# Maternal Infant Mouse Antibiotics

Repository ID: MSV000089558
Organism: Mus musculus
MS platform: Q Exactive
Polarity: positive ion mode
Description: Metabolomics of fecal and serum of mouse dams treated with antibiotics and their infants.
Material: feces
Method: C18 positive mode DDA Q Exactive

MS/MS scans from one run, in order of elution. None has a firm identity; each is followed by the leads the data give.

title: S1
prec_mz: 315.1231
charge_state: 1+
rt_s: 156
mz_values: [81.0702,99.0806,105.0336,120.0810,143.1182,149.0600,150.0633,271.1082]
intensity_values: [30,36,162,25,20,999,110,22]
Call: Main product ions: 149.0600 C9H9O2+, 105.0336 C7H5O+. Likely Diethylene glycol dibenzoate, O=C(OCCOCCOC(=O)c1ccccc1)c1ccccc1 (C18H18O5, [M+H]+).
Ranked candidates for C18H18O5 [M+H]+: Diethylene glycol dibenzoate, O=C(OCCOCCOC(=O)c1ccccc1)c1ccccc1, p=0.84; not listed, p=0.16

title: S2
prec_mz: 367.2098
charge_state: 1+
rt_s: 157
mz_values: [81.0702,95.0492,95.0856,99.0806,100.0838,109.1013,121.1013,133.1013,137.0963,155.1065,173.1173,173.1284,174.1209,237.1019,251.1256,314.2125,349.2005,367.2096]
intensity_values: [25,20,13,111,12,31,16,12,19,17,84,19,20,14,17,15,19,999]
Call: Tentative composition C18H32NaO6+. This spectrum alone may not be enough to confirm it.

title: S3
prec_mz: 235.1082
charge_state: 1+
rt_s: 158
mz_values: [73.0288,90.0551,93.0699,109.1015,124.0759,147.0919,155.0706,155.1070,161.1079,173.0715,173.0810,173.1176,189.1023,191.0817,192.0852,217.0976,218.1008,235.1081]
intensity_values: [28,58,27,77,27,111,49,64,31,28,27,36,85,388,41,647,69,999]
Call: Fragments: 217.0976 C12H13N2O2+, 191.0817 C10H11N2O2+. [M+H]+ of C12H14N2O3; best candidate, uncertain: 4-(2-hydroxyethyl)-6,7-dimethyl-1H-quinoxaline-2,3-dione, Cc1cc2[nH]c(=O)c(=O)n(CCO)c2cc1C.
Ranked candidates for C12H14N2O3 [M+H]+: 4-(2-hydroxyethyl)-6,7-dimethyl-1H-quinoxaline-2,3-dione, Cc1cc2[nH]c(=O)c(=O)n(CCO)c2cc1C, p=0.53; not listed, p=0.47

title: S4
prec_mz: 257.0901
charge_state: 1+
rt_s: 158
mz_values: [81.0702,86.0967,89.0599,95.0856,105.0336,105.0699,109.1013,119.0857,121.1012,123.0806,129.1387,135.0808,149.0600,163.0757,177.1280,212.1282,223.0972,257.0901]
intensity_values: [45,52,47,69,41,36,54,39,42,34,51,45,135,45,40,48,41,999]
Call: Ion C12H14N2NaO3+, likely [M+Na]+ of C12H14N2O3; structure open. Another ion of the same compound would help confirm this.

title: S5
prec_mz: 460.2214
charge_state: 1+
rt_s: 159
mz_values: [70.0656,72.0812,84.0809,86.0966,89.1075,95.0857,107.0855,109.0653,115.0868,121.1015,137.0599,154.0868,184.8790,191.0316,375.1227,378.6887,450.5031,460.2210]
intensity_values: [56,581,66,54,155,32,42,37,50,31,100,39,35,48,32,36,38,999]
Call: Tentative composition C25H31N3NaO4+. A better scan would help confirm this.

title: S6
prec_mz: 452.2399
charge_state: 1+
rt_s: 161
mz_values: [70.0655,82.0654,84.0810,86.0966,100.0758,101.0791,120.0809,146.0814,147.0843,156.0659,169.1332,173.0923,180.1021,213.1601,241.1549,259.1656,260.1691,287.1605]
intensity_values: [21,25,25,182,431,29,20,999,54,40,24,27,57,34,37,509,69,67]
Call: Ion C22H34N3O7+, likely [M+H]+ of C22H33N3O7; structure open.

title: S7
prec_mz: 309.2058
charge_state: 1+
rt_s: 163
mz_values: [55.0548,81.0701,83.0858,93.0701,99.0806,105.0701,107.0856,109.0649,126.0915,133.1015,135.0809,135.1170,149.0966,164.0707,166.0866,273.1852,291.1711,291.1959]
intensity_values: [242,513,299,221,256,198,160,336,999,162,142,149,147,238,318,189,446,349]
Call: Tentative composition C18H29O4+.

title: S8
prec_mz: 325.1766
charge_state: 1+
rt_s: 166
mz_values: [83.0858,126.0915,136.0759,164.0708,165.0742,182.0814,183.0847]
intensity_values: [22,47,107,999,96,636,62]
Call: Tentative composition C16H25N2O5+. This spectrum alone may not be enough to confirm it.

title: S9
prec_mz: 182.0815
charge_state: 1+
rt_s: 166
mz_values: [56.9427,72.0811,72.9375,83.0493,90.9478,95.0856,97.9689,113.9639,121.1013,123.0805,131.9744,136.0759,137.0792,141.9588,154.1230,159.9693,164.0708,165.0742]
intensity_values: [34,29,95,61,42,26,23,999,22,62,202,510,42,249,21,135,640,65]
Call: Fragment formulas: 164.0708 C9H10NO2+, 136.0759 C8H10NO+, 123.0805 C8H11O+, 83.0493 C5H7O+. Tentative composition C9H12NO3+. Some main peaks are unassigned, so the spectrum may be mixed.

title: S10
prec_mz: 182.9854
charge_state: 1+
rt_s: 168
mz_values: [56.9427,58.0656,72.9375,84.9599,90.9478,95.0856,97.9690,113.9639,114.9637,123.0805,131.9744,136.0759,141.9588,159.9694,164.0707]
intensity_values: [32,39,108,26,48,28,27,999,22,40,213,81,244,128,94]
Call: Likely inorganic or metal-containing ion.

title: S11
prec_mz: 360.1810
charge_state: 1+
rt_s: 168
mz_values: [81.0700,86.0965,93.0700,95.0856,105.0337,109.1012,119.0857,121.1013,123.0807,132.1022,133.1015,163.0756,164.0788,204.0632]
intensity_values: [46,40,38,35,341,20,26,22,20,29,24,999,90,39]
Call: [M+NH4]+ of C20H22O5; best candidate, uncertain: Di(propylene glycol) dibenzoate, CC(COCC(C)OC(=O)c1ccccc1)OC(=O)c1ccccc1.
Ranked candidates for C20H22O5 [M+NH4]+: Di(propylene glycol) dibenzoate, CC(COCC(C)OC(=O)c1ccccc1)OC(=O)c1ccccc1, p=0.60; 2-(2-benzoyloxypropoxy)propyl benzoate, CC(COC(=O)c1ccccc1)OCC(C)OC(=O)c1ccccc1, p=0.14; 2-(1-benzoyloxypropan-2-yloxy)propyl benzoate, CC(COC(=O)c1ccccc1)OC(C)COC(=O)c1ccccc1, p=0.06; 3-(3-benzoyloxypropoxy)propyl benzoate, O=C(OCCCOCCCOC(=O)c1ccccc1)c1ccccc1, p=0.04; not listed, p=0.16

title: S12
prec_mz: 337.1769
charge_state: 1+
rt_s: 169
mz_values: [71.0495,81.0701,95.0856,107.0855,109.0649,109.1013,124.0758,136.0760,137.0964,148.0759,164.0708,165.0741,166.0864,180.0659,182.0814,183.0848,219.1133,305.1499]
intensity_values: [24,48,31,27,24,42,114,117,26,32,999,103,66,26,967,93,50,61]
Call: Ion C17H25N2O5+, likely [M+H]+ of C17H24N2O5; structure open. A better scan would help confirm this.

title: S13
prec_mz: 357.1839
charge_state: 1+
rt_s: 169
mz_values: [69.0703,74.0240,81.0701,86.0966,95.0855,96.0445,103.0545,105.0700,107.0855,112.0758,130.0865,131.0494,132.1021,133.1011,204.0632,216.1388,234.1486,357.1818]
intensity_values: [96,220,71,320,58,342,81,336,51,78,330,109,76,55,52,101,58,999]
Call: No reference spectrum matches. Candidate ion formulas, none certain: C17H29N2O4S+, score 0.14. Small ions: 130.0865 C6H12NO2+, 112.0758 C6H10NO+, 105.0700 C8H9+, 103.0545 C8H7+, 96.0445 C5H6NO+, 86.0966 C5H12N+, 74.0240 C2H4NO2+, 69.0703 C5H9+. Often a marker: 86.0966 (leucine or isoleucine immonium); isomers are possible.

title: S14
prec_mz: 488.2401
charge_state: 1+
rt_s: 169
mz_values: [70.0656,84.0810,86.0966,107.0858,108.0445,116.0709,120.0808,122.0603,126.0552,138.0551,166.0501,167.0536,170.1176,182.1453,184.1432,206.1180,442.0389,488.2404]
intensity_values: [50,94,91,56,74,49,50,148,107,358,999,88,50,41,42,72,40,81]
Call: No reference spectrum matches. Candidate ion formulas, none certain: C25H34N3O7+, score 0.29. Small ions: 138.0551 C7H8NO2+, 126.0552 C6H8NO2+, 122.0603 C7H8NO+, 108.0445 C6H6NO+, 107.0858 C8H11+, 86.0966 C5H12N+, 84.0810 C5H10N+.

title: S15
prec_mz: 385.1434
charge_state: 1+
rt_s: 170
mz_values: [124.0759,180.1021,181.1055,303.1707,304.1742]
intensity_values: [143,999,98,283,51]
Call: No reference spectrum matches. Candidate ion formulas, none certain: C17H25N2O6S+, score 0.40. Small ions: 124.0759 C7H10NO+.

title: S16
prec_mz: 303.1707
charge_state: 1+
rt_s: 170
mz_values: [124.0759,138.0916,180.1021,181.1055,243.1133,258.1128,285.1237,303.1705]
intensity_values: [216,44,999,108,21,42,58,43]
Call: Fragments: 258.1128 C15H16NO3+, 180.1021 C10H14NO2+, 138.0916 C8H12NO+, 124.0759 C7H10NO+. Tentative composition C17H23N2O3+.

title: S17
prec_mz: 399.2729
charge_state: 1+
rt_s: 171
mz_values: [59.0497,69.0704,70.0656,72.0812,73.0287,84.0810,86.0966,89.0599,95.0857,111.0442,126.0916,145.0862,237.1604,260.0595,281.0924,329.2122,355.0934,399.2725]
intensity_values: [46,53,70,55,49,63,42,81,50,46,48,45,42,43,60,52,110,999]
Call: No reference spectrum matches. No formula scored well. Small ions: 126.0916 C7H12NO+, 95.0857 C7H11+, 89.0599 C4H9O2+, 84.0810 C5H10N+, 73.0287 C3H5O2+, 72.0812 C4H10N+, 70.0656 C4H8N+, 69.0704 C5H9+. Often a marker: 89.0599 (polyethylene glycol unit), 84.0810 (lysine or pipecolate immonium), 70.0656 (proline immonium); isomers are possible.

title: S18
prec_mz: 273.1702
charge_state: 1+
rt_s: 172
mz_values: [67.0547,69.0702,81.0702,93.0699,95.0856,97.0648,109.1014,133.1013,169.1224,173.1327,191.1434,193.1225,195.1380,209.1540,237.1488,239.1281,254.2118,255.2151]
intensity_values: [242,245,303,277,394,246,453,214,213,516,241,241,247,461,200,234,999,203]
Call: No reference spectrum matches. No formula scored well. Neutral losses: 2 H2O to 237.1488, CH2O2 + H2O to 209.1540. Small ions: 169.1224 C10H17O2+, 109.1014 C8H13+, 97.0648 C6H9O+, 95.0856 C7H11+, 93.0699 C7H9+, 81.0702 C6H9+, 69.0702 C5H9+, 67.0547 C5H7+.

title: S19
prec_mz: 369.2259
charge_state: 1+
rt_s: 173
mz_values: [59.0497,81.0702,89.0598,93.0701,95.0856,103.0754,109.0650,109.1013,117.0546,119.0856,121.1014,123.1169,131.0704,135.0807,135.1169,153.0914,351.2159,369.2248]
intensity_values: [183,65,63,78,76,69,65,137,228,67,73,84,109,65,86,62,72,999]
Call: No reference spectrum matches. No formula scored well. Neutral losses: H2O to 351.2159. Small ions: 135.1169 C10H15+, 131.0704 C6H11O3+, 123.1169 C9H15+, 117.0546 C5H9O3+, 109.1013 C8H13+, 95.0856 C7H11+, 93.0701 C7H9+, 59.0497 C3H7O+.

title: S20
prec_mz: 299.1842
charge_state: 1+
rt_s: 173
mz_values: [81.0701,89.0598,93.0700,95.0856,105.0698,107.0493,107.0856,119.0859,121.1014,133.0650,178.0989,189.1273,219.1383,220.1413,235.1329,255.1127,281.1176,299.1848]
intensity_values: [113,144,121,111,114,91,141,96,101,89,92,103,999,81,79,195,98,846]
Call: Tentative composition C14H28NaO5+. Another ion of the same compound would help confirm this.

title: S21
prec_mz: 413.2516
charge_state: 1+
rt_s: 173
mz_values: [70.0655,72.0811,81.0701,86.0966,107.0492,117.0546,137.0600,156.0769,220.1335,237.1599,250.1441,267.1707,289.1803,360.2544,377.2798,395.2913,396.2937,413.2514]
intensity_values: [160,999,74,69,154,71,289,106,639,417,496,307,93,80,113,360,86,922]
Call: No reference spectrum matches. Candidate ion formulas, none certain: C18H33N6O5+, score 0.60. If right, neutral C18H32N6O5, [M+H]+. Assuming C18H33N6O5+: assigned ions: 267.1707 C14H23N2O3+, 250.1441 C14H20NO3+, 237.1599 C13H21N2O2+, 220.1335 C13H18NO2+, 137.0600 C8H9O2+, 72.0811 C4H10N+.

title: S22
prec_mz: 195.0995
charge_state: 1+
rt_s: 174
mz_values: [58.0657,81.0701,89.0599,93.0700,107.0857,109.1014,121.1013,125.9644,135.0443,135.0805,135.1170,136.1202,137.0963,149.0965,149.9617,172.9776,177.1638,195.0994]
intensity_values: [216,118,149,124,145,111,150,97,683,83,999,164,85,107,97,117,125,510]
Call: Tentative composition C9H16NaO3+.

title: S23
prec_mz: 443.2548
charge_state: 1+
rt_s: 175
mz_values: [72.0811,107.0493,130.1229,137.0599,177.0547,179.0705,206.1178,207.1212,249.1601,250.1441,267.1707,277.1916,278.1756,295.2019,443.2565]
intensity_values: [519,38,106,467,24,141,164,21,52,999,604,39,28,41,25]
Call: Main product ions: 267.1707 C14H23N2O3+, 250.1441 C14H20NO3+, 137.0599 C8H9O2+, 72.0811 C4H10N+. Ion C25H35N2O5+, likely [M+H]+ of C25H34N2O5; structure open.

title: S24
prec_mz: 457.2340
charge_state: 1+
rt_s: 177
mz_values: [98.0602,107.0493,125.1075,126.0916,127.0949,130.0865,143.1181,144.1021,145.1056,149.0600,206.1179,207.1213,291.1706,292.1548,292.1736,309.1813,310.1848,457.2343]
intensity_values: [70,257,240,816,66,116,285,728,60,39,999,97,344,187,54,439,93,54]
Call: Fragments: 309.1813 C16H25N2O4+, 206.1179 C12H16NO2+, 144.1021 C7H14NO2+, 126.0916 C7H12NO+. Tentative composition C25H33N2O6+.
Ranked candidates for C25H32N2O6 [M+H]+: O=C(O)CCCN(CCCNC(=O)CCc1ccc(O)cc1)C(=O)CCc1ccc(O)cc1 (in silico), p=0.12; not listed, p=0.88

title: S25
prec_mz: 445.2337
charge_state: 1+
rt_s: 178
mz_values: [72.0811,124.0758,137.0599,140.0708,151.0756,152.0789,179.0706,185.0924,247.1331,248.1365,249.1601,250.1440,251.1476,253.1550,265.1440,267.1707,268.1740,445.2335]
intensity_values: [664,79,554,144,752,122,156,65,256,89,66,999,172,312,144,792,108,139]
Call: [M+H]+ of C24H32N2O6; a weak lead is JBIR-94, COc1cc(CCC(=O)NCCCCNC(=O)CCc2ccc(O)c(OC)c2)ccc1O or something close to it.
Ranked candidates for C24H32N2O6 [M+H]+: JBIR-94, COc1cc(CCC(=O)NCCCCNC(=O)CCc2ccc(O)c(OC)c2)ccc1O, p=0.21; COc1ccc(CCC(=O)NCCCCNC(=O)CCc2ccc(OC)c(O)c2)cc1O (in silico), p=0.04; not listed, p=0.75
